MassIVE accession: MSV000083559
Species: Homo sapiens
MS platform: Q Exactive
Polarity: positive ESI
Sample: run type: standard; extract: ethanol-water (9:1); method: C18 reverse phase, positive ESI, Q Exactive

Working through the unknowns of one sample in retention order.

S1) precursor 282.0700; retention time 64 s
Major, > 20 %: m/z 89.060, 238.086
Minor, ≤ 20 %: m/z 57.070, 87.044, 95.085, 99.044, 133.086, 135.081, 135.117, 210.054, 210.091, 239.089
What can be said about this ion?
Small ions: 89.060 C4H9O2+, 87.044 C4H7O2+. Commonly read as 89.060 (polyethylene glycol unit), though other structures fit.

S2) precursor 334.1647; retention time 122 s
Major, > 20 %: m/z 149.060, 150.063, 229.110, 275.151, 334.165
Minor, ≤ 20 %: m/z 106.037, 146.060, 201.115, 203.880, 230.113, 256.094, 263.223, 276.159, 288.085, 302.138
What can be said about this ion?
Ion formula probably C18H24NO5+.
Assigned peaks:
m/z 146.060 C9H8NO+
m/z 149.060 C9H9O2+
m/z 276.159 C16H22NO3+ (loss of C2H2O2)
m/z 302.138 C17H20NO4+ (loss of CH4O)
m/z 334.165 precursor

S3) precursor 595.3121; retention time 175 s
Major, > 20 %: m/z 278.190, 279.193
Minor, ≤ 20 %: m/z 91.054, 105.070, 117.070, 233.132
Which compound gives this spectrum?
Small ions: 117.070 C9H9+, 105.070 C8H9+, 91.054 C7H7+.

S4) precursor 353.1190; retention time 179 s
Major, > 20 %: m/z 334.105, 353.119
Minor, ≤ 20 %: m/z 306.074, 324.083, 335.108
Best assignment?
Ion formula C18H19NNaO5+; adduct and structure open. The selected precursor is its M+1 isotope peak.

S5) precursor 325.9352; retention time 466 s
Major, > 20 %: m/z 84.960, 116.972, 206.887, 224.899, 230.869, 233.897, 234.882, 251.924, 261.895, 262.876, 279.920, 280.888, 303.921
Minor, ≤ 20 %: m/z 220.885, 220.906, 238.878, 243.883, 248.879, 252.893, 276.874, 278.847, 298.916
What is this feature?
Likely inorganic or metal-containing ion.
